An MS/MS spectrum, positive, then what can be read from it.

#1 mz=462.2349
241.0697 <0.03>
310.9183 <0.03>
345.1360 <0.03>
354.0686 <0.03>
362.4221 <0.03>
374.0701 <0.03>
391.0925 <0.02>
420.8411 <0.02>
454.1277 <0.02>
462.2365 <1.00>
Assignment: Ion formula probably C25H33N3NaO4+. Another ion of the same compound would help confirm this. Eluted at 161 s.

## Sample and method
Species: Homo sapiens
Mass spectrometer: impact
Study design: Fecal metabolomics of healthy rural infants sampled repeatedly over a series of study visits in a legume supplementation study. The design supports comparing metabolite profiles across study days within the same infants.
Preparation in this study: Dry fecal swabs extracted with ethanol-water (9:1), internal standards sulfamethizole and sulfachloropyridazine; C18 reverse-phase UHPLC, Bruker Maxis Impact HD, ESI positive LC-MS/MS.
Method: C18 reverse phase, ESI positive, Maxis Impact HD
Time: day 2
Clinical group: healthy
Extract: ethanol-water (9:1)
Material: feces
Data set: Malawi Legume Study
Keywords: Stool, metabolomics
